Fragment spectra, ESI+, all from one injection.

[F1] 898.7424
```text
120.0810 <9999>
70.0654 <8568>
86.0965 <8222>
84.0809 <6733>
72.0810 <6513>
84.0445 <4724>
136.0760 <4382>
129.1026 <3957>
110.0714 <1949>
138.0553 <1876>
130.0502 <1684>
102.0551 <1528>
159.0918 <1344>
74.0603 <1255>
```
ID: Fragments with one fitting formula: 159.0918 C10H11N2+, 138.0553 C7H8NO2+, 136.0760 C8H10NO+, 130.0502 C5H8NO3+, 129.1026 C6H13N2O+, 120.0810 C8H10N+, 110.0714 C5H8N3+, 102.0551 C4H8NO2+, 86.0965 C5H12N+, 84.0809 C5H10N+, 84.0445 C4H6NO+, 74.0603 C3H8NO+, 72.0810 C4H10N+, 70.0654 C4H8N+. Possible markers: 136.0760 (tyrosine immonium), 120.0810 (phenylalanine immonium), 110.0714 (histidine immonium). Formula: undetermined. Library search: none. It comes off at 4.3 min.

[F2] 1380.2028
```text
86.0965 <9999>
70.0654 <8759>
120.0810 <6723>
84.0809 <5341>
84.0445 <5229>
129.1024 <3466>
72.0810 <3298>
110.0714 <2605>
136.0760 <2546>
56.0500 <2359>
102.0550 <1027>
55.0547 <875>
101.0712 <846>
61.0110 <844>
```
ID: Fragments with one fitting formula: 136.0760 C8H10NO+, 129.1024 C6H13N2O+, 120.0810 C8H10N+, 110.0714 C5H8N3+, 102.0550 C4H8NO2+, 101.0712 C4H9N2O+, 86.0965 C5H12N+, 84.0809 C5H10N+, 84.0445 C4H6NO+, 72.0810 C4H10N+, 70.0654 C4H8N+, 56.0500 C3H6N+, 55.0547 C4H7+. Possible markers: 136.0760 (tyrosine immonium), 120.0810 (phenylalanine immonium), 110.0714 (histidine immonium). Formula: undetermined. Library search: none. It comes off at 3.7 min.

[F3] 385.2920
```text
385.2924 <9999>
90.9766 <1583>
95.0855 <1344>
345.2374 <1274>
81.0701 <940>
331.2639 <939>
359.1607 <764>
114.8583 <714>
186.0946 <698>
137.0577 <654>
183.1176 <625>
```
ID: The ion is C20H42NaO5+. Another ion of the same compound would help confirm this. It comes off at 5.9 min.

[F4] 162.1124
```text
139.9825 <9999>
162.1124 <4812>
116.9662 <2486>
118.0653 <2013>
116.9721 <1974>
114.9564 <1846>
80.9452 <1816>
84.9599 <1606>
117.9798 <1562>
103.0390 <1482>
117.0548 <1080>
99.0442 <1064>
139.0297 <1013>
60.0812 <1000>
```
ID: The ion is C7H16NO3+. Some main peaks are unassigned, so the spectrum may be mixed. It comes off at 2.6 min.

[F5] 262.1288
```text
130.0502 <9999> C5H8NO3+
86.0965 <2866> C5H12N+
85.0285 <2851> C4H5O2+
262.1286 <2632> precursor
132.1022 <2522> C6H14NO2+
114.0664 <1470>
244.1180 <1111> C11H18NO5+
216.1232 <1087> C10H18NO4+
130.0866 <854> C6H12NO2+
102.0550 <768> C4H8NO2+
72.0811 <666> C4H10N+
164.9303 <590>
60.0812 <493> C3H10N+
56.0500 <409> C3H6N+
```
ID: C11H20NO6+; most likely C11H19NO6 as [M+H]+. No structure assigned. Estimated probability 0.83. It comes off at 0.3 min.

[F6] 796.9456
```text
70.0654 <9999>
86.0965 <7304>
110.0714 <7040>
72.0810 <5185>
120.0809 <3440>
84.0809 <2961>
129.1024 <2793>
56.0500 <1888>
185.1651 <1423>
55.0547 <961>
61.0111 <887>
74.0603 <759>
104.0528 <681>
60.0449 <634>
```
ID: Fragments with one fitting formula: 129.1024 C6H13N2O+, 120.0809 C8H10N+, 110.0714 C5H8N3+, 86.0965 C5H12N+, 84.0809 C5H10N+, 74.0603 C3H8NO+, 72.0810 C4H10N+, 70.0654 C4H8N+, 60.0449 C2H6NO+, 56.0500 C3H6N+, 55.0547 C4H7+. Possible markers: 120.0809 (phenylalanine immonium), 110.0714 (histidine immonium), 86.0965 (leucine or isoleucine immonium). Formula: undetermined. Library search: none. It comes off at 3.9 min.

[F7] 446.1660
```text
207.1020 <9999> C12H15O3+
147.0767 <6015>
161.0961 <4467> C11H13O+
130.0502 <3567>
141.0186 <3257> C6H5O4+
189.0917 <2232> C12H13O2+
84.0445 <1200>
113.0236 <814> C5H5O3+
208.1054 <806>
159.0288 <688> C6H7O5+
148.1560 <683>
296.9912 <679>
182.0572 <664>
158.0946 <649>
```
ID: Tentative composition C19H28NO11+. Estimated probability 0.66. It comes off at 2.8 min.

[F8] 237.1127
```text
191.1070 <9999> C12H15O2+
145.1014 <6611> C11H13+
163.0753 <6337> C10H11O2+
219.1016 <4030> C13H15O3+
173.0964 <2856> C12H13O+
190.1229 <1582>
157.1014 <1487> C12H13+
179.1069 <1455> C11H15O2+
192.1104 <1318>
197.0812 <1244> C10H13O4+
220.1050 <1087>
117.0699 <984> C9H9+
102.0551 <857>
123.0806 <847> C8H11O+
```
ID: Likely Ibuprofen carboxy acid, CC(Cc1ccc(C(C)C(=O)O)cc1)C(=O)O (C13H16O4, [M+H]+). Estimated probability 0.82. It comes off at 3.5 min.
Possible structures for C13H16O4 [M+H]+ (probability): Ibuprofen carboxy acid, CC(Cc1ccc(C(C)C(=O)O)cc1)C(=O)O: 0.82; something else: 0.18

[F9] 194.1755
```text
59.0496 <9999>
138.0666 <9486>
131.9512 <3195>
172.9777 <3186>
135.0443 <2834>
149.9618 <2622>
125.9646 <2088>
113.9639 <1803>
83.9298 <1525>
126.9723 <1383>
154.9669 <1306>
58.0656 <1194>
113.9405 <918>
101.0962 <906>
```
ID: C9H24NO3+; most likely C9H20O3 as [M+NH4]+. No structure assigned. Some main peaks are unassigned, so the spectrum may be mixed. It comes off at 3.1 min.

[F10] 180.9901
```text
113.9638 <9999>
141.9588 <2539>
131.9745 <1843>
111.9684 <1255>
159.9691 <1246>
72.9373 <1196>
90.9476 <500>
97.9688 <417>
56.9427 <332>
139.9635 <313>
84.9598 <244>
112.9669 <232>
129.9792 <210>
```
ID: Reads as inorganic or metal-containing ion. Estimated probability 0.80. It comes off at 0.2 min.

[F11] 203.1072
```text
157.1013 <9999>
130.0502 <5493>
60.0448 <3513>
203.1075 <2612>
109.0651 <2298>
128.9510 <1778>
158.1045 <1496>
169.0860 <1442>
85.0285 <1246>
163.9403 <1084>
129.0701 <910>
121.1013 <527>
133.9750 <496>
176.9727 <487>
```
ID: Mass differences fit CH2O2 to 157.1013. Fragments with one fitting formula: 157.1013 C12H13+, 129.0701 C10H9+, 121.1013 C9H13+, 109.0651 C7H9O+, 85.0285 C4H5O2+. Formula: undetermined. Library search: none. It comes off at 2.8 min.

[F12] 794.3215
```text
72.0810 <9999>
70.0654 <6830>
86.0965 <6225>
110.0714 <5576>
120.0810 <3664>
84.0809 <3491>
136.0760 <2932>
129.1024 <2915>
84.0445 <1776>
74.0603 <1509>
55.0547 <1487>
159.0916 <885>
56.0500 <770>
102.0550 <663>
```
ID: Fragments with one fitting formula: 159.0916 C10H11N2+, 136.0760 C8H10NO+, 129.1024 C6H13N2O+, 120.0810 C8H10N+, 110.0714 C5H8N3+, 102.0550 C4H8NO2+, 86.0965 C5H12N+, 84.0809 C5H10N+, 84.0445 C4H6NO+, 74.0603 C3H8NO+, 72.0810 C4H10N+, 70.0654 C4H8N+, 56.0500 C3H6N+, 55.0547 C4H7+. Possible markers: 136.0760 (tyrosine immonium), 120.0810 (phenylalanine immonium), 110.0714 (histidine immonium). Formula: undetermined. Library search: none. It comes off at 3.9 min.

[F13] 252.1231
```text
219.1014 <9999>
191.1070 <8705> C12H15O2+
217.0858 <8531> C13H13O3+
189.0913 <4305> C12H13O2+
137.0605 <4081> C8H9O2+
90.9767 <3434>
171.0807 <2350> C12H11O+
252.1231 <2081> precursor
123.0419 <2029>
163.0754 <1606> C10H11O2+
143.0858 <1547> C11H11+
218.0889 <1241>
179.0679 <1149>
105.0705 <1044> C8H9+
```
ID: C13H18NO4+; most likely C13H14O4 as [M+NH4]+. No structure assigned. Estimated probability 0.82. It comes off at 3.5 min.

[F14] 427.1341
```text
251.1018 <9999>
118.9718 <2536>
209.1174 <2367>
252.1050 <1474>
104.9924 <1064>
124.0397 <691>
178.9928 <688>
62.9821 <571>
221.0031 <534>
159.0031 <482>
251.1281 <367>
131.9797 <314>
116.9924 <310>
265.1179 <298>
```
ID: Mass differences fit C6H8O6 to 251.1018. Fragments with one fitting formula: 124.0397 C6H6NO2+. Tentative formulas, best first: C20H28O6PS+ (score 0.41, explains 81%). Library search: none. It comes off at 4.1 min.

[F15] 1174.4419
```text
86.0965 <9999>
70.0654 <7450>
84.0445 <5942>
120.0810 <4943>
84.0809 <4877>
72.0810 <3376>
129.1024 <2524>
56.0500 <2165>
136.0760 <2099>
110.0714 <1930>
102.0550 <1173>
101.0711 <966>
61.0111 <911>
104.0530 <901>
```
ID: Fragments with one fitting formula: 136.0760 C8H10NO+, 129.1024 C6H13N2O+, 120.0810 C8H10N+, 110.0714 C5H8N3+, 102.0550 C4H8NO2+, 101.0711 C4H9N2O+, 86.0965 C5H12N+, 84.0809 C5H10N+, 84.0445 C4H6NO+, 72.0810 C4H10N+, 70.0654 C4H8N+, 56.0500 C3H6N+. Possible markers: 136.0760 (tyrosine immonium), 120.0810 (phenylalanine immonium), 110.0714 (histidine immonium). Formula: undetermined. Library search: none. It comes off at 3.7 min.

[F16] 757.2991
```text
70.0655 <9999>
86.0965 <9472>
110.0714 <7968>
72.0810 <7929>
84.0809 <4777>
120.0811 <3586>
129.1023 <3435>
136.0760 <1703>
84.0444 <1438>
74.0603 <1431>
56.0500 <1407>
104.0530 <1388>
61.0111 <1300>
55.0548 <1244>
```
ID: Fragments with one fitting formula: 136.0760 C8H10NO+, 129.1023 C6H13N2O+, 120.0811 C8H10N+, 110.0714 C5H8N3+, 86.0965 C5H12N+, 84.0809 C5H10N+, 84.0444 C4H6NO+, 74.0603 C3H8NO+, 72.0810 C4H10N+, 70.0655 C4H8N+, 56.0500 C3H6N+, 55.0548 C4H7+. Possible markers: 136.0760 (tyrosine immonium), 120.0811 (phenylalanine immonium), 110.0714 (histidine immonium). Formula: undetermined. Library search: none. It comes off at 4.2 min.

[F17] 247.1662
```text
124.0872 <9999> C6H10N3+
188.0708 <2087>
159.0917 <1384> C10H11N2+
201.1026 <852>
130.0654 <828> C9H8N+
122.0272 <789>
109.0650 <691>
127.1119 <631>
159.0844 <568>
125.0907 <564>
189.0743 <479>
230.1383 <456>
146.0603 <410>
202.1061 <378>
```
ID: Tentative composition C12H19N6+. A better scan would help confirm this. Estimated probability 0.90. It comes off at 2.8 min.

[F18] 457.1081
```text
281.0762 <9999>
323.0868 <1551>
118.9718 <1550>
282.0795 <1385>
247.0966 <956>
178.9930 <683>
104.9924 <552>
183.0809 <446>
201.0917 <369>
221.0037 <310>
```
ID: Mass differences fit C6H8O6 to 281.0762. Tentative formulas, best first: C20H26O8PS+ (score 0.09, explains 79%). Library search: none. It comes off at 3.1 min.

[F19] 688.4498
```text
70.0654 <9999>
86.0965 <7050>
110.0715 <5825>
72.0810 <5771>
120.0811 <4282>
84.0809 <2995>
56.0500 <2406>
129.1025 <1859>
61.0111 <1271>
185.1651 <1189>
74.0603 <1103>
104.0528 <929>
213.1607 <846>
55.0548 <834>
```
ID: Fragments with one fitting formula: 129.1025 C6H13N2O+, 120.0811 C8H10N+, 110.0715 C5H8N3+, 86.0965 C5H12N+, 84.0809 C5H10N+, 74.0603 C3H8NO+, 72.0810 C4H10N+, 70.0654 C4H8N+, 56.0500 C3H6N+, 55.0548 C4H7+. Possible markers: 120.0811 (phenylalanine immonium), 110.0715 (histidine immonium), 86.0965 (leucine or isoleucine immonium). Formula: undetermined. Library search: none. It comes off at 4.2 min.

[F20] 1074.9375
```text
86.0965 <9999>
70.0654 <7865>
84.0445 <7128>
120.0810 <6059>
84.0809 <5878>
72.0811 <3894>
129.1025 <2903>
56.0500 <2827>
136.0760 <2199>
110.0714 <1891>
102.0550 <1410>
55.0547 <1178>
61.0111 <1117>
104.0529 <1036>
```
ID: Fragments with one fitting formula: 136.0760 C8H10NO+, 129.1025 C6H13N2O+, 120.0810 C8H10N+, 110.0714 C5H8N3+, 102.0550 C4H8NO2+, 86.0965 C5H12N+, 84.0809 C5H10N+, 84.0445 C4H6NO+, 72.0811 C4H10N+, 70.0654 C4H8N+, 56.0500 C3H6N+, 55.0547 C4H7+. Possible markers: 136.0760 (tyrosine immonium), 120.0810 (phenylalanine immonium), 110.0714 (histidine immonium). Formula: undetermined. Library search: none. It comes off at 3.7 min.

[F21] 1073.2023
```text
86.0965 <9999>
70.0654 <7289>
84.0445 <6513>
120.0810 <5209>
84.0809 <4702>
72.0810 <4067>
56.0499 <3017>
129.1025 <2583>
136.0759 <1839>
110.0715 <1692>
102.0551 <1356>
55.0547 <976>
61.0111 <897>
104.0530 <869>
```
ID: Fragments with one fitting formula: 136.0759 C8H10NO+, 129.1025 C6H13N2O+, 120.0810 C8H10N+, 110.0715 C5H8N3+, 102.0551 C4H8NO2+, 86.0965 C5H12N+, 84.0809 C5H10N+, 84.0445 C4H6NO+, 72.0810 C4H10N+, 70.0654 C4H8N+, 56.0499 C3H6N+, 55.0547 C4H7+. Possible markers: 136.0759 (tyrosine immonium), 120.0810 (phenylalanine immonium), 110.0715 (histidine immonium). Formula: undetermined. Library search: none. It comes off at 3.8 min.

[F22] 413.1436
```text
191.1069 <9999> C12H15O2+
219.1015 <2539> C13H15O3+
173.0963 <2243> C12H13O+
141.0187 <1795> C6H5O4+
192.1102 <1695>
157.1011 <1593> C12H13+
145.1013 <1126> C11H13+
355.2188 <674>
123.0964 <643>
142.0029 <594>
355.1802 <573>
316.2177 <560>
383.8505 <552>
289.7772 <529>
```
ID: Tentative composition C19H25O10+. Estimated probability 0.67. It comes off at 3.1 min.
Possible structures for C19H24O10 [M+H]+ (probability): CC(Cc1ccc(C(C)C(=O)OC2OC(C(=O)O)C(O)C(O)C2O)cc1)C(=O)O: 0.10; something else: 0.90

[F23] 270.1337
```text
130.0502 <9999>
84.0445 <3278>
147.0766 <3142>
129.0660 <2812>
125.0964 <2480> C8H13O+
101.0711 <1876>
97.1012 <1481> C7H13+
55.0548 <1312> C4H7+
270.1334 <1163> precursor
142.1230 <1142>
161.0965 <1136> C11H13O+
207.1021 <1117> C12H15O3+
144.0658 <970>
83.0605 <778>
```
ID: Tentative composition C13H20NO5+. A better scan would help confirm this. Estimated probability 0.79. It comes off at 3.0 min.

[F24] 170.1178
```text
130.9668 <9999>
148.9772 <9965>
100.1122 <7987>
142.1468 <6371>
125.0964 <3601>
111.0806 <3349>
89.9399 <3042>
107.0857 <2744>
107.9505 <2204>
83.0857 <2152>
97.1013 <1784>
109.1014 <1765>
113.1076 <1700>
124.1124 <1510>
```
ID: C9H16NO2+; most likely C9H15NO2 as [M+H]+. No structure assigned. Some main peaks are unassigned, so the spectrum may be mixed. It comes off at 2.5 min.

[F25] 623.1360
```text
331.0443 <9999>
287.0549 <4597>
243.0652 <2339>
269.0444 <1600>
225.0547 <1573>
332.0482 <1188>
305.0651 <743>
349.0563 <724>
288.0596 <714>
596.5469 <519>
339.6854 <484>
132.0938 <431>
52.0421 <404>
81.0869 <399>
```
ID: Tentative formulas, best first: C29H28NaO14+ (score 0.29, explains 78%); C26H27N2O16+ (score 0.13, explains 84%). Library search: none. It comes off at 0.9 min.

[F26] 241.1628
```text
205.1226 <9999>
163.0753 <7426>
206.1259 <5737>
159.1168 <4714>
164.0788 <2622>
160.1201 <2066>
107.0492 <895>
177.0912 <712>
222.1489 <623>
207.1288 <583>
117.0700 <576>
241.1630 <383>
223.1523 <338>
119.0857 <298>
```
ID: Likely 2-Hydroxyibuprofen, CC(C(=O)O)c1ccc(CC(C)(C)O)cc1 (C13H18O3, [M+NH4]+). What was isolated is the M+1 isotope of that ion. Estimated probability 0.75. It comes off at 3.4 min.

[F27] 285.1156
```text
85.0285 <9999> C4H5O2+
239.1099 <2932> C13H19O2S+
157.1010 <2109> C12H13+
218.9700 <2066>
175.1123 <1360> C12H15O+
95.0855 <1323> C7H11+
103.0391 <1182> C4H7O3+
285.1157 <1155> precursor
86.0319 <882>
60.0813 <862>
267.1048 <828> C14H19O3S+
225.1123 <818> C12H17O4+
129.0700 <649> C10H9+
165.9715 <592>
```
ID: C14H21O4S+; most likely C14H20O4S as [M+H]+. No structure assigned. A better scan would help confirm this. Estimated probability 0.77. It comes off at 2.7 min.

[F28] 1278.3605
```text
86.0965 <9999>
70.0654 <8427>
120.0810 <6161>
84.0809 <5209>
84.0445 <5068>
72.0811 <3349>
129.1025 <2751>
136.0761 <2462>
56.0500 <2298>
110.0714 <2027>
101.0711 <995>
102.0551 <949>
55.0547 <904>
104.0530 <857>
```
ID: Fragments with one fitting formula: 136.0761 C8H10NO+, 129.1025 C6H13N2O+, 120.0810 C8H10N+, 110.0714 C5H8N3+, 102.0551 C4H8NO2+, 101.0711 C4H9N2O+, 86.0965 C5H12N+, 84.0809 C5H10N+, 84.0445 C4H6NO+, 72.0811 C4H10N+, 70.0654 C4H8N+, 56.0500 C3H6N+, 55.0547 C4H7+. Possible markers: 136.0761 (tyrosine immonium), 120.0810 (phenylalanine immonium), 110.0714 (histidine immonium). Formula: undetermined. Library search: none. It comes off at 3.8 min.

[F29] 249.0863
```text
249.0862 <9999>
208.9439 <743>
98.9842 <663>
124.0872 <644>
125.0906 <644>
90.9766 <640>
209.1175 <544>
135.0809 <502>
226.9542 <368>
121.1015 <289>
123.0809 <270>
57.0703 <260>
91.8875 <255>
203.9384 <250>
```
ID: Fragments with one fitting formula: 135.0809 C9H11O+, 123.0809 C8H11O+, 57.0703 C4H9+. Formula: undetermined. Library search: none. It comes off at 4.6 min.

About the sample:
Source: Homo sapiens
Acquired on: Q Exactive
Study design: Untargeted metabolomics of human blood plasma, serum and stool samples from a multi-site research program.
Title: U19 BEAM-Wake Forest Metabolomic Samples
Keywords: Serum, Plasma, Fecal
Accession: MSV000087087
